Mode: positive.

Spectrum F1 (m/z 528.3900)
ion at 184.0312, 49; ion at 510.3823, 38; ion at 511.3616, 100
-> Ion formula probably C29H54NO7+. This scan alone may not settle the call. Eluted at 7.7 min.
Assigned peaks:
  m/z 511.3616 C29H51O7+ (loss of NH3)

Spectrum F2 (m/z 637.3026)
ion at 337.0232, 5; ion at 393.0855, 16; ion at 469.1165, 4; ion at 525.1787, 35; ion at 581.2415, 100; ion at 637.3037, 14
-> Ion formula probably C33H51O8P2+. Another ion of the same compound would help confirm this. Eluted at 7.9 min.
Assigned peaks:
  m/z 337.0232 C11H15O8P2+
  m/z 393.0855 C15H23O8P2+
  m/z 525.1787 C25H35O8P2+
  m/z 581.2415 C29H43O8P2+ (loss of C4H8)
  m/z 637.3037 precursor

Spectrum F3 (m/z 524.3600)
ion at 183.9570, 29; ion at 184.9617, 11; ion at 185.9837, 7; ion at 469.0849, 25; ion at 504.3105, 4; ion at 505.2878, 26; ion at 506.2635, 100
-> Ion formula probably C26H53NO7P+. The selected precursor is its M+2 isotope peak. Eluted at 7.7 min.

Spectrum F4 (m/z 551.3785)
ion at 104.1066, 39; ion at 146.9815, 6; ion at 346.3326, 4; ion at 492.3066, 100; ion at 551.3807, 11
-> Mass differences fit C3H9N to 492.3066. Low-mass fragments fit 104.1066 C5H14NO+. Eluted at 7.7 min.

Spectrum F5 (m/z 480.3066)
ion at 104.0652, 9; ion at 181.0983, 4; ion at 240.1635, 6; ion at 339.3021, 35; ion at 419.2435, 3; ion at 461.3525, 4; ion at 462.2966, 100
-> Likely formula C23H46NO7P ([M+H]+, ion C23H47NO7P+). Likely class: Glycerophospholipids. This scan alone may not settle the call. Eluted at 8.0 min.
Assigned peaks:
  m/z 181.0983 C7H18O3P+
  m/z 462.2966 C23H45NO6P+ (loss of H2O)

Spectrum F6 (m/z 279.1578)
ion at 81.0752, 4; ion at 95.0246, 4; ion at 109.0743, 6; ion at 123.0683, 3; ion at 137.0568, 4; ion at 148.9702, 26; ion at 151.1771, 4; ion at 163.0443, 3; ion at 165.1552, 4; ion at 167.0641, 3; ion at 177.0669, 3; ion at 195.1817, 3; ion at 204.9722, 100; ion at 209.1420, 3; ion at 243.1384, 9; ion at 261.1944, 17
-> The ion is C16H23O4+. This scan alone may not settle the call. Some main peaks are unassigned, so the spectrum may be mixed. Eluted at 8.1 min.

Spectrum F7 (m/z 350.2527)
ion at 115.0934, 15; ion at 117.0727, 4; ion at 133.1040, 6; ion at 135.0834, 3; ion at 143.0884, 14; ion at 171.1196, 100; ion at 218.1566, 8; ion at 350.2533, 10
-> Tentative formulas, best first: C18H40NOS2+ 0.12. Eluted at 8.6 min.

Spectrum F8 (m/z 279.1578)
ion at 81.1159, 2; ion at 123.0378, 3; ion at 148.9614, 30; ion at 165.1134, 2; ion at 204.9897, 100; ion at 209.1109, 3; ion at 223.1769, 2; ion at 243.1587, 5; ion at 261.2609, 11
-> The ion is C16H23O4+. This scan alone may not settle the call. Some main peaks are unassigned, so the spectrum may be mixed. Eluted at 8.7 min.

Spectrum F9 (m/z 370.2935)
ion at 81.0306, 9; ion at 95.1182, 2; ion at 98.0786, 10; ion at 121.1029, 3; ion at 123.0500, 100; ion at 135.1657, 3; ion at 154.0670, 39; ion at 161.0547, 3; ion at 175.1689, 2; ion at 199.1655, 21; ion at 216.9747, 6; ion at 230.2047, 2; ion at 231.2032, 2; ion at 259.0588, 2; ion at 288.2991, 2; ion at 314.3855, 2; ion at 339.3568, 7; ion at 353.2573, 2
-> Ion formula probably C21H40NO4+. This scan alone may not settle the call. Some main peaks are unassigned, so the spectrum may be mixed. Eluted at 8.0 min.

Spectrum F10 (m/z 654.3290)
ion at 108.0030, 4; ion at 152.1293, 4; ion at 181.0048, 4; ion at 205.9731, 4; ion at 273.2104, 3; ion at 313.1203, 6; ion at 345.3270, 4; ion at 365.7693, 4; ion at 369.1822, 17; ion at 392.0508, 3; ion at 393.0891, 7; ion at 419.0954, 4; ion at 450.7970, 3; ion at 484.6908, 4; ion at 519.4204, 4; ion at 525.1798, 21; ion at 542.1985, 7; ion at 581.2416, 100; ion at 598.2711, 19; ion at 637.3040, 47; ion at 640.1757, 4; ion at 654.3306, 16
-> Ion formula probably C33H54NO8P2+. Eluted at 7.7 min.
Assigned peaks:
  m/z 369.1822 C19H30O5P+
  m/z 525.1798 C25H35O8P2+
  m/z 581.2416 C29H43O8P2+ (loss of C4H11N)
  m/z 637.3040 C33H51O8P2+ (loss of NH3)
  m/z 654.3306 precursor
Possible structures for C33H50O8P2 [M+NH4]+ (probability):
  CC(C)(C)c1ccc(OP2(=O)OCC3(CO2)COP(=O)(Oc2ccc(C(C)(C)C)cc2C(C)(C)C)OC3)c(C(C)(C)C)c1: 33%
  other: 67%

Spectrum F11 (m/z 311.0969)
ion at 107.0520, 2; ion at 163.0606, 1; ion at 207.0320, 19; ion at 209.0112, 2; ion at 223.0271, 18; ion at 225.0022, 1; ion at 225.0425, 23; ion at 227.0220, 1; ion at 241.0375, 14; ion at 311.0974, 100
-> Reads as siloxane background ion. Eluted at 8.2 min.

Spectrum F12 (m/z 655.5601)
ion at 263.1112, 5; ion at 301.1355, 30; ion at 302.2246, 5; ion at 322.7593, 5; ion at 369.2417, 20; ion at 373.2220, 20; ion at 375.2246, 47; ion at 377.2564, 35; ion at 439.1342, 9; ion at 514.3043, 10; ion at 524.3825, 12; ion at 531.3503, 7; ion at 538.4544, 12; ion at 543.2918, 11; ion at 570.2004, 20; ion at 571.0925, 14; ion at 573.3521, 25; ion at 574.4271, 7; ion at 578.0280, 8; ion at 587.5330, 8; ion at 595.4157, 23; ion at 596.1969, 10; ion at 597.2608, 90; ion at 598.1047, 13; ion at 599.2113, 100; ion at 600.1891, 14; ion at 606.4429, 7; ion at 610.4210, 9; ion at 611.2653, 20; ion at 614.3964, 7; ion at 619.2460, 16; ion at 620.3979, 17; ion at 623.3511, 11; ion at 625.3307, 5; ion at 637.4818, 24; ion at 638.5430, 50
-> Ion formula probably C38H75N2O6+. This scan alone may not settle the call. Eluted at 8.9 min.

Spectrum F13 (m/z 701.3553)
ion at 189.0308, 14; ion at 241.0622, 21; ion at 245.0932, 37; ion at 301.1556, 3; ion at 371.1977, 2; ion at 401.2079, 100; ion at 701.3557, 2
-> Ion formula probably C35H59O10P2+. Eluted at 8.4 min.
Assigned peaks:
  m/z 189.0308 C7H10O4P+
  m/z 241.0622 C11H14O4P+
  m/z 245.0932 C11H18O4P+
  m/z 401.2079 C20H34O6P+
  m/z 701.3557 precursor

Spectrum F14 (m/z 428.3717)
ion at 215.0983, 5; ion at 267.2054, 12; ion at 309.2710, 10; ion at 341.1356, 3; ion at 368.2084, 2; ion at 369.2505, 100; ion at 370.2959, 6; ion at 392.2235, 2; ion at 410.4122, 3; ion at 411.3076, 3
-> Ion formula probably C25H50NO4+. Some main peaks are unassigned, so the spectrum may be mixed. Eluted at 8.7 min.

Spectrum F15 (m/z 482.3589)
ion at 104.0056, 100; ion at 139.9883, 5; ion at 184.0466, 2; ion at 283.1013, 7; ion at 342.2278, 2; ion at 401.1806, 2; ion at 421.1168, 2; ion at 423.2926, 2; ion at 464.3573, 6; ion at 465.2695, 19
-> The ion is C24H53NO6P+. This scan alone may not settle the call. Some main peaks are unassigned, so the spectrum may be mixed. Eluted at 8.2 min.

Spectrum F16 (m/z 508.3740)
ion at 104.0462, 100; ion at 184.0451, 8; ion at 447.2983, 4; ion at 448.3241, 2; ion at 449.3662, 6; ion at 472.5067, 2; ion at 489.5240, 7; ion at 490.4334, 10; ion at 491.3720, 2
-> Ion formula probably C26H55NO6P+. This scan alone may not settle the call. Eluted at 8.4 min.

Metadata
Sample origin: Homo sapiens
Acquired on: LTQ Velos ETD
Sample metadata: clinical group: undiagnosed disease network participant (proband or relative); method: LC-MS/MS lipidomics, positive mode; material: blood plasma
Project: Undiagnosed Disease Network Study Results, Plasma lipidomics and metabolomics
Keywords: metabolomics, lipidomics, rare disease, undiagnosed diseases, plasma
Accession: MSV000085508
